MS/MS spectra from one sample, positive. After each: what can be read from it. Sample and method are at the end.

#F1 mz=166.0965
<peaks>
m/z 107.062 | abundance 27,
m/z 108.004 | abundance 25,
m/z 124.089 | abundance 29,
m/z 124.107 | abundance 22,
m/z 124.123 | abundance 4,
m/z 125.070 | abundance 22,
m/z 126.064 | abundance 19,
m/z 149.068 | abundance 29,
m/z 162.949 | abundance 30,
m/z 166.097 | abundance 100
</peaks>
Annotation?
Tentative composition C8H12N3O+. A better scan would help confirm this. Retention time: 8.2 min.

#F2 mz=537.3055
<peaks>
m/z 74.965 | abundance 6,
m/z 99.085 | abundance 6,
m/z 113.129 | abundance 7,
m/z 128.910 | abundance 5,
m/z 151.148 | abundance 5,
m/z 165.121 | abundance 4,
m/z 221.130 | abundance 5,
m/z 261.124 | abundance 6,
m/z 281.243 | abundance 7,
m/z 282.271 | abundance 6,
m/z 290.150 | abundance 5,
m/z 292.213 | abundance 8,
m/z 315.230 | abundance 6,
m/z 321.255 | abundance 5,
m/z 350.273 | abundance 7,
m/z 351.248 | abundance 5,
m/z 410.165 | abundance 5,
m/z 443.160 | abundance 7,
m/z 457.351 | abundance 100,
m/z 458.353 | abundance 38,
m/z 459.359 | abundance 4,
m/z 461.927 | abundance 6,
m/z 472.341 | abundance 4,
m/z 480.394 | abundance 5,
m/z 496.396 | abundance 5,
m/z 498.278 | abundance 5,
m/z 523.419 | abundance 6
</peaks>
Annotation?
Tentative composition C24H50NaO9S+. This ion alone may not settle the call. Retention time: 7.4 min.
Peak formulas, by exact mass: 457.351: C24H50NaO6+ loss of SO3; 281.243: C16H34NaO2+; 151.148: C11H19+

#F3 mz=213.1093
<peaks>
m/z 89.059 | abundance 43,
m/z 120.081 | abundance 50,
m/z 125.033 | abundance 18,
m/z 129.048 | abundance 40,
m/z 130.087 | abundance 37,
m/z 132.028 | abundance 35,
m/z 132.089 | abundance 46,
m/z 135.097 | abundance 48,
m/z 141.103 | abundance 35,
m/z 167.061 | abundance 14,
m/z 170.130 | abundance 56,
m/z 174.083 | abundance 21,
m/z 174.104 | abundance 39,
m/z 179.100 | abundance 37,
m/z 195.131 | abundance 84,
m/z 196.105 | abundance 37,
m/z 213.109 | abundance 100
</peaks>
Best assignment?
Low-mass fragments fit 89.059 C4H9O2+. Retention time: 9.6 min.

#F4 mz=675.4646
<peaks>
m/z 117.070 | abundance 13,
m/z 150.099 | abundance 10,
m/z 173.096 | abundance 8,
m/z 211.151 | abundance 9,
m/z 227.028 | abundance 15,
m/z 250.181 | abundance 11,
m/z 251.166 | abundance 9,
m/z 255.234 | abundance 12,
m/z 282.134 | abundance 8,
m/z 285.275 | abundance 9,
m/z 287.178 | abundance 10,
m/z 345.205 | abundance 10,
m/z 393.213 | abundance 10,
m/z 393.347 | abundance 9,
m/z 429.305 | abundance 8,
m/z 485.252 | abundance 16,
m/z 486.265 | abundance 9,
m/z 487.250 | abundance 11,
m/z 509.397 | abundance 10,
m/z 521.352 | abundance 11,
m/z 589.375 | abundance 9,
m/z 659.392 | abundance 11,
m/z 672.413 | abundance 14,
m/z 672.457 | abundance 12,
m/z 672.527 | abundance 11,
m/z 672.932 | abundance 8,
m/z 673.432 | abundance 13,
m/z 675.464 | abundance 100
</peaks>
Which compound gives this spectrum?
Tentative composition C34H68NaO11+. This ion alone may not settle the call. Retention time: 7.7 min.

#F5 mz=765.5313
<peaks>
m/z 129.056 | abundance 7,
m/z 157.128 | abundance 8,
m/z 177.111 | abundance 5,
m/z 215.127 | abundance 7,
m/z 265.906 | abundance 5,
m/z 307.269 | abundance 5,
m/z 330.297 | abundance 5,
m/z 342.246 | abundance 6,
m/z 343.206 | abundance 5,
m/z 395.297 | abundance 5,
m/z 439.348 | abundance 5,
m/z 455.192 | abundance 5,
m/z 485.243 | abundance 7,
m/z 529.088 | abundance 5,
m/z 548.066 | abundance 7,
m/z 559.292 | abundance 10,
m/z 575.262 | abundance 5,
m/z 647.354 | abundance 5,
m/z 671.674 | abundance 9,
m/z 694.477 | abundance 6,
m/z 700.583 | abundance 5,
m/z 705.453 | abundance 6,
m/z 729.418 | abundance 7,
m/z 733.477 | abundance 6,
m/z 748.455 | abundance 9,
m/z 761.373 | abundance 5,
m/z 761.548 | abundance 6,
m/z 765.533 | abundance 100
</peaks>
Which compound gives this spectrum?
Tentative composition C38H78NaO13+. This ion alone may not settle the call. Retention time: 7.4 min.

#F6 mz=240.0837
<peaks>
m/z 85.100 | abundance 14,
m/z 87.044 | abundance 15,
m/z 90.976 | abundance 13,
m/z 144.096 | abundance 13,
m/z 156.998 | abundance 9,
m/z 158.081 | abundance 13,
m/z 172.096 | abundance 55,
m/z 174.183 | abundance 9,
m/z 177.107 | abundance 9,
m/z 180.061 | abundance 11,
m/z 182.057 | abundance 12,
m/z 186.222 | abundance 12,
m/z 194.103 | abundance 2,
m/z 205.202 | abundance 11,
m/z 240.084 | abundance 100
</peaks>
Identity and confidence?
Neutral losses: C2H4O2 to 180.061. Low-mass fragments fit 87.044 C4H7O2+, 85.100 C6H13+. Retention time: 9.4 min.

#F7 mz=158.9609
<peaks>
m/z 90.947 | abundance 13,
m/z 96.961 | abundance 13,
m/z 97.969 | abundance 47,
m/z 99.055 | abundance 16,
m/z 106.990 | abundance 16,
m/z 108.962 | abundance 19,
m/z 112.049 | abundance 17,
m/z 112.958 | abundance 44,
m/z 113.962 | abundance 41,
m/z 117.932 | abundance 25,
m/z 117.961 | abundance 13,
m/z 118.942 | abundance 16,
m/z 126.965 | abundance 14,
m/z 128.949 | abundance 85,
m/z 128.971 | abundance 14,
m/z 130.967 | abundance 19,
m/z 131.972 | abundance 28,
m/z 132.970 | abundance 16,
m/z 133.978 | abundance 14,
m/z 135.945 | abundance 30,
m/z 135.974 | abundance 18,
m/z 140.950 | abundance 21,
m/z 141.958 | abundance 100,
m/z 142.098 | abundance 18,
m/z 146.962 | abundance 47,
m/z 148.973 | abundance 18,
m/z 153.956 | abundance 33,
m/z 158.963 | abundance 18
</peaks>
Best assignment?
Tentative composition CH5O5P2+. This ion alone may not settle the call. Retention time: 10.0 min.

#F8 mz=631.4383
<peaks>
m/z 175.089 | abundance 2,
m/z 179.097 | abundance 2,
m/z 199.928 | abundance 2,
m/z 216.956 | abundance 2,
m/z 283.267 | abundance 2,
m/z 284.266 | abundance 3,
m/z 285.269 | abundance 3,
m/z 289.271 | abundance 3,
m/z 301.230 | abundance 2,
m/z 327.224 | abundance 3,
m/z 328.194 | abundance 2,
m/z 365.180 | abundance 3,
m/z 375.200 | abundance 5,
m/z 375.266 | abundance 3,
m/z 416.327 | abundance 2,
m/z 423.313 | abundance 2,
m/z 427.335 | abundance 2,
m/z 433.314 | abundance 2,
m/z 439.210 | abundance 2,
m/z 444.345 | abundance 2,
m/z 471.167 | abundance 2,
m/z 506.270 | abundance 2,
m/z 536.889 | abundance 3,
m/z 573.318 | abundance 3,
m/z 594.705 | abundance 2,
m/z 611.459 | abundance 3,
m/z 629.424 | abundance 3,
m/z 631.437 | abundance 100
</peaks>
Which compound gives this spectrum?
Tentative composition C32H64NaO10+. This ion alone may not settle the call. Retention time: 7.7 min.

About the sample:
Organism or sample type: Homo sapiens
Acquired on: maXis
Treatment: personal products before study
Time: week 0
Method: C18 positive ESI, maXis Q-TOF
Clinical group: healthy
Material: skin swab, Face
Title: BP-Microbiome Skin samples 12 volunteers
